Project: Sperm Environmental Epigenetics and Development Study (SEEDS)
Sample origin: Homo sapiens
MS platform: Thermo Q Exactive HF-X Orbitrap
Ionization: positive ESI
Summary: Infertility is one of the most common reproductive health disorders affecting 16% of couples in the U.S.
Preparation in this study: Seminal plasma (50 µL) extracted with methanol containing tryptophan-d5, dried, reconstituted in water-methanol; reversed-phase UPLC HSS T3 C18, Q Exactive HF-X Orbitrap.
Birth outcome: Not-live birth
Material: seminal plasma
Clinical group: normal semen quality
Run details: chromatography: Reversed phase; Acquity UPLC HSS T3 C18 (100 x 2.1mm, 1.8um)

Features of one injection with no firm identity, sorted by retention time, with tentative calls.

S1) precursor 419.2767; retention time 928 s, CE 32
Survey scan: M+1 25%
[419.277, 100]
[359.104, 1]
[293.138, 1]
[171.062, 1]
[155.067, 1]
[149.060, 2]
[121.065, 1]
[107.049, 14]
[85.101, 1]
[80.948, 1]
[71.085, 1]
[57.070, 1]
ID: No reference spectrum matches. Candidate ion formulas, none certain: C23H40NaO5+ 0.24. Low-mass fragments fit 121.065 C8H9O+, 107.049 C7H7O+, 71.085 C5H11+, 57.070 C4H9+.

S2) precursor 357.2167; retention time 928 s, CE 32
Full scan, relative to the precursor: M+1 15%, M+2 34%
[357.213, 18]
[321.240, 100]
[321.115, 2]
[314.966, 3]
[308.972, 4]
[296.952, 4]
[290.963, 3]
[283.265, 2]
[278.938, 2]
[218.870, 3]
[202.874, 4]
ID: Ion formula probably C18H35ClNaO3+. Confidence 0.82.
Structure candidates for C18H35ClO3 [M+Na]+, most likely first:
  CCCCCCC(O)C(Cl)CCCCCCCCCC(=O)O 6%
  CCCCCCC(Cl)C(O)CCCCCCCCCC(=O)O 3%
  9-Chloro-10-hydroxyoctadecanoic acid, CCCCCCCCC(O)C(Cl)CCCCCCCC(=O)O 3%
  something else 88%
Fragment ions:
  321.240: C18H34NaO3+ (loss of HCl)

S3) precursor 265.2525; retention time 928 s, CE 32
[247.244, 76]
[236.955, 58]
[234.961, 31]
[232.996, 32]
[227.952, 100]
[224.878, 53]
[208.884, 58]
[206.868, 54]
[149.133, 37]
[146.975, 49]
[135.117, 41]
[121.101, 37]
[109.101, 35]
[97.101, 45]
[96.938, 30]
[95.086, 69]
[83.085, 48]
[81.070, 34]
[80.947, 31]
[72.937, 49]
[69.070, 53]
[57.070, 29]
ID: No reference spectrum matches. Formula: undetermined. Low-mass fragments fit 149.133 C11H17+, 135.117 C10H15+, 121.101 C9H13+, 109.101 C8H13+, 97.101 C7H13+, 95.086 C7H11+, 83.085 C6H11+, 81.070 C6H9+, 69.070 C5H9+, 57.070 C4H9+. The spectrum may be mixed.

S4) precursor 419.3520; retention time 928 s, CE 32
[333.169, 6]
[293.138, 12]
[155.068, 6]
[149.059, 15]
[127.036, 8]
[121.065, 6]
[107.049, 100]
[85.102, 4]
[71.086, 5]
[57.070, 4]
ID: [M+H]+ of C27H46O3; probably octadecyl 3-(4-hydroxyphenyl)propanoate, CCCCCCCCCCCCCCCCCCOC(=O)CCc1ccc(O)cc1 or a near isomer. Confidence 0.71. The spectrum may be mixed.
Structure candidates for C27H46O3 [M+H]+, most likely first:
  octadecyl 3-(4-hydroxyphenyl)propanoate, CCCCCCCCCCCCCCCCCCOC(=O)CCc1ccc(O)cc1 71%
  something else 29%
Fragment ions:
  149.059: C9H9O2+
  121.065: C8H9O+
  107.049: C7H7O+
  85.102: C6H13+
  71.086: C5H11+
  57.070: C4H9+

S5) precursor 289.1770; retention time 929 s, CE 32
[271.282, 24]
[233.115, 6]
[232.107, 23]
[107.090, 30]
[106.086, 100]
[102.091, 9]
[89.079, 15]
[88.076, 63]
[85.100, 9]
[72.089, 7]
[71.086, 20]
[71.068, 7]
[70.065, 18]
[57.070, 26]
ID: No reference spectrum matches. Candidate ion formulas, none certain: C13H25N2O5+ 0.09. Low-mass fragments fit 106.086 C4H12NO2+, 102.091 C5H12NO+, 88.076 C4H10NO+, 71.086 C5H11+, 70.065 C4H8N+, 57.070 C4H9+. The spectrum may be mixed.

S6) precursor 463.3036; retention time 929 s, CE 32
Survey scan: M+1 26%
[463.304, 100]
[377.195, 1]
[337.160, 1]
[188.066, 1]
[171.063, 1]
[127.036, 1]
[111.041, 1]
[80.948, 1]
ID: Likely formula C25H44O6 ([M+Na]+, ion C25H44NaO6+). Confidence 0.86.
Structure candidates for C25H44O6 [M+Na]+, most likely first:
  CCCCCCC(C)(C)c1ccc(OCCOCCOCCOCCOCCO)cc1 23%
  CCC(C)(C)CC(C)(C)c1ccc(OCCOCCOCCOCCOCCO)cc1 (in silico) 3%
  something else 74%
Fragment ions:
  463.304: C25H44NaO6+ precursor
  171.063: C6H12NaO4+
  127.036: C4H8NaO3+
  111.041: C4H8NaO2+

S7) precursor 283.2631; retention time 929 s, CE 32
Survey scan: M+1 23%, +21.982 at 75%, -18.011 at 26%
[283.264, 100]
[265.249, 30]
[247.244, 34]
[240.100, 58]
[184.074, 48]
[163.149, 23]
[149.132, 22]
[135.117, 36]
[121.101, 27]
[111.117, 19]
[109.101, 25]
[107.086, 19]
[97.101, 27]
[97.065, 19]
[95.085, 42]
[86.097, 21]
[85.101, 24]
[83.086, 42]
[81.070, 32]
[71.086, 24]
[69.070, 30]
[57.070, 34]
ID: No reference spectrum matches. Formula: undetermined. Low-mass fragments fit 111.117 C8H15+, 109.101 C8H13+, 97.101 C7H13+, 97.065 C6H9O+, 95.085 C7H11+, 85.101 C6H13+, 83.086 C6H11+, 81.070 C6H9+, 71.086 C5H11+, 69.070 C5H9+, 57.070 C4H9+.

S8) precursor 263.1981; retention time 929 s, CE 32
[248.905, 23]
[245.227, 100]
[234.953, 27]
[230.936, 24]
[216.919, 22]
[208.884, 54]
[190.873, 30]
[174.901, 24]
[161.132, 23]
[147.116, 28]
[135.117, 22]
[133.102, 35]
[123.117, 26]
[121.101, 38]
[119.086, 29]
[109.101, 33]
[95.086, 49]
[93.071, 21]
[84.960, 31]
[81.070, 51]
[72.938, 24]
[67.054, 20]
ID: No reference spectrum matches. Formula: undetermined. Low-mass fragments fit 123.117 C9H15+, 109.101 C8H13+, 95.086 C7H11+, 81.070 C6H9+, 67.054 C5H7+. The spectrum may be mixed.

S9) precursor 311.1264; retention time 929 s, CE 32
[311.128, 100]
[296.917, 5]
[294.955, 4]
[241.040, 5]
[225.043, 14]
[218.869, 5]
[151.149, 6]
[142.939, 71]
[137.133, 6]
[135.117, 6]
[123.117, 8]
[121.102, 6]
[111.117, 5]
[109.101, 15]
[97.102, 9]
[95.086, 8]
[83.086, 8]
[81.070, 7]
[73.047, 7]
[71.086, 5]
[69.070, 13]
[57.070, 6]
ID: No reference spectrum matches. Formula: undetermined. Low-mass fragments fit 135.117 C10H15+, 123.117 C9H15+, 111.117 C8H15+, 109.101 C8H13+, 97.102 C7H13+, 95.086 C7H11+, 83.086 C6H11+, 81.070 C6H9+, 71.086 C5H11+, 69.070 C5H9+, 57.070 C4H9+. The spectrum may be mixed.

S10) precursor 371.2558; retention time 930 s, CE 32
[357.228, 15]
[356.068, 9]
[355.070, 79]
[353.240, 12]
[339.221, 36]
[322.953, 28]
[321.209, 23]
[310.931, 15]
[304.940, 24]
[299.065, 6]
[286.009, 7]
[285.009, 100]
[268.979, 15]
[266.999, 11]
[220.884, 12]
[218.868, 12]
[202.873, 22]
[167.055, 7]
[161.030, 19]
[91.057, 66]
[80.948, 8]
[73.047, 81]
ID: Likely siloxane background ion. Confidence 0.95. The spectrum may be mixed.

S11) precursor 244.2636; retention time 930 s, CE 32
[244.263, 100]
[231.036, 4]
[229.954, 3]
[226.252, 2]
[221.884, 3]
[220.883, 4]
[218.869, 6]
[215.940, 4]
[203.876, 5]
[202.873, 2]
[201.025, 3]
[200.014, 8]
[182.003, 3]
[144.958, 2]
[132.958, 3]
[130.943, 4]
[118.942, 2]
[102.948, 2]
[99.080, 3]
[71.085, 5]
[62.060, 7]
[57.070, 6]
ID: Likely formula C15H33NO ([M+H]+, ion C15H34NO+). The spectrum may be mixed.

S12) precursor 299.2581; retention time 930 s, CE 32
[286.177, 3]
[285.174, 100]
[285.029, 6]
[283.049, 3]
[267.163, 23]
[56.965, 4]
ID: Ion formula C18H35O3+; adduct and structure open. This scan alone may not settle the call. Much of the strong signal is not assigned to this ion. The spectrum may be mixed.

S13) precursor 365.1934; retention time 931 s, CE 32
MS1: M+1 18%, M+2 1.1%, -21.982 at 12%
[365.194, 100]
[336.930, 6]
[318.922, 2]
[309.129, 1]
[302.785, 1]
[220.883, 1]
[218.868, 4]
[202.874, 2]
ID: Ion formula C18H30NaO6+; adduct and structure open. This ion alone may not settle the call.

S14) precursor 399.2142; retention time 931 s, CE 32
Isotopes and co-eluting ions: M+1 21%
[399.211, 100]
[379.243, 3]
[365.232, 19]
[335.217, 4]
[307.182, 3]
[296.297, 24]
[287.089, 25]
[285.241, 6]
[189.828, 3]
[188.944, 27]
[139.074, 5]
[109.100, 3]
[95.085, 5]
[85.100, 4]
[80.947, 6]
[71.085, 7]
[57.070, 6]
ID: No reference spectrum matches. Formula: undetermined. Low-mass fragments fit 95.085 C7H11+, 57.070 C4H9+.

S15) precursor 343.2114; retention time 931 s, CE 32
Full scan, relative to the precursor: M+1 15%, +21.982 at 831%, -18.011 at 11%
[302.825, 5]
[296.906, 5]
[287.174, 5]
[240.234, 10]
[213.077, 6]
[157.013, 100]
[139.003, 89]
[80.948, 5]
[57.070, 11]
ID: [M+H]+ of C18H30O6; a weak lead is tributyl (Z)-prop-1-ene-1,2,3-tricarboxylate, CCCCOC(=O)C=C(CC(=O)OCCCC)C(=O)OCCCC or something close to it. Class: Carboxylic acids and derivatives. Confidence 0.52.
Fragment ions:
  157.013: C6H5O5+ (loss of C12H26O)
  57.070: C4H9+
